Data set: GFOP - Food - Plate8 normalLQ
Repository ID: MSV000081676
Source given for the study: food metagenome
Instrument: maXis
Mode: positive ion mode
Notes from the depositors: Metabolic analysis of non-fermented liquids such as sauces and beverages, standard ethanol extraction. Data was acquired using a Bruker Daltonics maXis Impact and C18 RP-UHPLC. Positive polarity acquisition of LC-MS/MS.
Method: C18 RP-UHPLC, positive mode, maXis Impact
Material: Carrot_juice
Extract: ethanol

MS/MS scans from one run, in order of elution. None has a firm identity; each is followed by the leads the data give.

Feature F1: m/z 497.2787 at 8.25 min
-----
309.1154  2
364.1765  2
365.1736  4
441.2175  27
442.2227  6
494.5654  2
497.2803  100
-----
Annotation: Ion C28H43NaO4P+, likely [M+Na]+ of C28H43O4P; structure open. Likely class: Organic phosphoric acids and derivatives. Another ion of the same compound would help confirm this. Confidence 0.84.
Assigned peaks: 441.2175: C24H35NaO4P+ (C4H8 lost); 497.2803: C28H43NaO4P+ precursor

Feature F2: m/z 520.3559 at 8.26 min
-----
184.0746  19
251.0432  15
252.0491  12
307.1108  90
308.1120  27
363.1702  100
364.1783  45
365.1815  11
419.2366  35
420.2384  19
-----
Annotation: Tentatively bis(2,4-ditert-butylphenyl) ethyl phosphate, CCOP(=O)(Oc1ccc(C(C)(C)C)cc1C(C)(C)C)Oc1ccc(C(C)(C)C)cc1C(C)(C)C (C30H47O4P, [M+NH4]+).

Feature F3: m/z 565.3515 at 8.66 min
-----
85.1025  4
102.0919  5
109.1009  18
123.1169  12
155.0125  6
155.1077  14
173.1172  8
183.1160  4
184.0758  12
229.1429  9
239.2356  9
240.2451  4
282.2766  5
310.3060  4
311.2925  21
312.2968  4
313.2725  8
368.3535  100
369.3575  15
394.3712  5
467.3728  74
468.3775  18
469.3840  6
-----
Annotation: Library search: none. Formula: undetermined. Mass differences fit H3PO4 to 467.3728. Fragments with one fitting formula: 173.1172 C9H17O3+, 123.1169 C9H15+, 109.1009 C8H13+, 102.0919 C5H12NO+.

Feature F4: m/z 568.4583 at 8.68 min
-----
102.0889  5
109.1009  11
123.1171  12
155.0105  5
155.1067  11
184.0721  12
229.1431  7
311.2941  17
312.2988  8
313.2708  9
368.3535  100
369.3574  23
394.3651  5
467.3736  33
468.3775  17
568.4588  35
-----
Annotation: Tentative composition C33H62NO6+. This scan alone may not settle the call.

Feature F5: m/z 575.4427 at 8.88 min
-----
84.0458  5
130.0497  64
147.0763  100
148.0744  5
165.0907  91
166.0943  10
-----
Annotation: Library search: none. Formula: undetermined. Fragments with one fitting formula: 147.0763 C5H11N2O3+, 130.0497 C5H8NO3+.

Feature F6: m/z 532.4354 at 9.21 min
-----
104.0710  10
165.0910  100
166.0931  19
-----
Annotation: Tentative composition C33H58NO4+. Confidence 0.68.
Assigned peaks: 104.0710: C4H10NO2+; 165.0910: C10H13O2+

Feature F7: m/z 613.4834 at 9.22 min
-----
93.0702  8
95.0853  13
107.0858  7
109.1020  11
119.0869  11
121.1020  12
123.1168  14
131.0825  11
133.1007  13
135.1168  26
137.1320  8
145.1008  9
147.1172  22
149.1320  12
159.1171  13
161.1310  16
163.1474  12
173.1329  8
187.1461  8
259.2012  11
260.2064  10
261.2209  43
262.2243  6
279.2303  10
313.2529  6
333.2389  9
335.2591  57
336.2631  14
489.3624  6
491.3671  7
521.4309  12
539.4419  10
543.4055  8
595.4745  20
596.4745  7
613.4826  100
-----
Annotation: Ion formula C39H65O5+; adduct and structure open.

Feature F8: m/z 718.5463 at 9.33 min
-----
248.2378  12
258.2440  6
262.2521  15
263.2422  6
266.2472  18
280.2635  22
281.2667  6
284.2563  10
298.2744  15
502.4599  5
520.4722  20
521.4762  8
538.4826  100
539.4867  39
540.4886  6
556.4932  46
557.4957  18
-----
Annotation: Tentatively the lipid HexCer 33:1;O4 (C39H75NO10, [M+H]+). Confidence 0.62.
Assigned peaks: 248.2378: C17H30N+; 262.2521: C18H32N+; 266.2472: C17H32NO+; 280.2635: C18H34NO+; 298.2744: C18H36NO2+; 520.4722: C33H62NO3+; 538.4826: C33H64NO4+; 556.4932: C33H66NO5+

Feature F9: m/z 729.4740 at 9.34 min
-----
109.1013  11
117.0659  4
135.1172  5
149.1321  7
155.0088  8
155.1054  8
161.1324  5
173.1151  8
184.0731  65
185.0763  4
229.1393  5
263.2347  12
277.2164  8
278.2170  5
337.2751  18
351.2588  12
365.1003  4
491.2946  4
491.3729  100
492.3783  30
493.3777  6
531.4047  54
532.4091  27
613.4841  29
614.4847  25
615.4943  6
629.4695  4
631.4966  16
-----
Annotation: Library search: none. Formula: undetermined. Mass differences fit H3PO4 to 631.4966. Fragments with one fitting formula: 149.1321 C11H17+, 109.1013 C8H13+.

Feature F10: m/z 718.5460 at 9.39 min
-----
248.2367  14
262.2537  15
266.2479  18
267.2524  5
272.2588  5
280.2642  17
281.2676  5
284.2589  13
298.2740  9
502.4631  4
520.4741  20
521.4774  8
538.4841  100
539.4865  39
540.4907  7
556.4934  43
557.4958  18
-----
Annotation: Tentatively the lipid HexCer 33:1;O4 (C39H75NO10, [M+H]+). Confidence 0.62.
Assigned peaks: 248.2367: C17H30N+; 266.2479: C17H32NO+; 272.2588: C16H34NO2+; 280.2642: C18H34NO+; 284.2589: C17H34NO2+; 298.2740: C18H36NO2+; 538.4841: C33H64NO4+; 556.4934: C33H66NO5+

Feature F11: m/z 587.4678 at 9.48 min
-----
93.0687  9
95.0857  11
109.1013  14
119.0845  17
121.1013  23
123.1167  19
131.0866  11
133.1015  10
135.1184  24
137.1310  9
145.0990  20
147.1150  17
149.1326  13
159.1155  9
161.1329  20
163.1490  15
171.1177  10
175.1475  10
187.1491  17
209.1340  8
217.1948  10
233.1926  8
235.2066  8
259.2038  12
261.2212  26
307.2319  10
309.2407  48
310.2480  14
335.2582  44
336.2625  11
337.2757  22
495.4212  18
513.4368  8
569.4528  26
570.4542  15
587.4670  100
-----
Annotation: Tentative composition C37H63O5+.

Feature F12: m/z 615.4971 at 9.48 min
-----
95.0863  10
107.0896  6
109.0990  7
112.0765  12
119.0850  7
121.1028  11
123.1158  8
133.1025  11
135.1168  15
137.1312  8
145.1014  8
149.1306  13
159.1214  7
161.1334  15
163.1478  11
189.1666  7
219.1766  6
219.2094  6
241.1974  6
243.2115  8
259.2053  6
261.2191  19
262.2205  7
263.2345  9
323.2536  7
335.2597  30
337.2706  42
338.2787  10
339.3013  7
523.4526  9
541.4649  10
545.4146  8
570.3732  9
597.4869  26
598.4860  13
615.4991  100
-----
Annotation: Ion formula C39H67O5+; adduct and structure open. This scan alone may not settle the call.

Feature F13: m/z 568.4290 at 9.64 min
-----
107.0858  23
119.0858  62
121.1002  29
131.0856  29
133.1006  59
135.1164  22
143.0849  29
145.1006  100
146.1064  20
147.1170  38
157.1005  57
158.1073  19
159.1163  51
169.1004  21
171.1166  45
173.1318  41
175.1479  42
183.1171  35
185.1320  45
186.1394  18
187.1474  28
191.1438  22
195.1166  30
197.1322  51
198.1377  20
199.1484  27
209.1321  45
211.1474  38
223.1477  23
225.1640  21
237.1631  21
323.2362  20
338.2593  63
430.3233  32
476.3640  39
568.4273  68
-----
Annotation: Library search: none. Formula: undetermined. Fragments with one fitting formula: 173.1318 C13H17+, 171.1166 C13H15+, 169.1004 C13H13+, 159.1163 C12H15+, 157.1005 C12H13+, 147.1170 C11H15+, 145.1006 C11H13+, 143.0849 C11H11+, 135.1164 C10H15+, 133.1006 C10H13+, 131.0856 C10H11+, 119.0858 C9H11+, 107.0858 C8H11+.

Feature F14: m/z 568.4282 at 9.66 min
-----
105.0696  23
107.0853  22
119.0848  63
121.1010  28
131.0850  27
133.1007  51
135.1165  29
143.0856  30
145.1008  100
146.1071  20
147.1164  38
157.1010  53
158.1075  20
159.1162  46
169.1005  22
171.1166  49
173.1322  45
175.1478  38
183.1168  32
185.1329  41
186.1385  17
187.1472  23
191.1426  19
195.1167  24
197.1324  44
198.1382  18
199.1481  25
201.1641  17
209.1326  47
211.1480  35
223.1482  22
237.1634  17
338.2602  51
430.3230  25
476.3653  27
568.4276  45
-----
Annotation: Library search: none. Candidate ion formulas, none certain: C36H59NO2P+ (score 0.14, explains 100%). Fragments with one fitting formula: 173.1322 C13H17+, 171.1166 C13H15+, 169.1005 C13H13+, 159.1162 C12H15+, 157.1010 C12H13+, 147.1164 C11H15+, 145.1008 C11H13+, 143.0856 C11H11+, 135.1165 C10H15+, 133.1007 C10H13+, 131.0850 C10H11+, 121.1010 C9H13+, 119.0848 C9H11+, 107.0853 C8H11+, 105.0696 C8H9+.

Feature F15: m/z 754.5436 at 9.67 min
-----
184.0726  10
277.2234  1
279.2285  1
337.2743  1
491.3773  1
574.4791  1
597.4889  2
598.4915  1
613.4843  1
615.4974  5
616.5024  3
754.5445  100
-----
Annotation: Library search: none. Candidate ion formulas, none certain: C40H77NNaO10+ (score 0.37, explains 94%).

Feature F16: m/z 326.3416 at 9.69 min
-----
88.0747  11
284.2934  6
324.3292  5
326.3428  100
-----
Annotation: Ion formula C21H44NO+; adduct and structure open. This scan alone may not settle the call. Confidence 0.97.
Assigned peaks: 88.0747: C4H10NO+; 284.2934: C18H38NO+ (C3H6 lost); 326.3428: C21H44NO+ precursor
Structure candidates for C21H43NO [M+H]+, most likely first: 16-methyl-N-propan-2-ylheptadecanamide, CC(C)CCCCCCCCCCCCCCC(=O)NC(C)C, p=0.11; N-propan-2-yloctadecanamide, CCCCCCCCCCCCCCCCCC(=O)NC(C)C, p=0.07; not listed, p=0.82
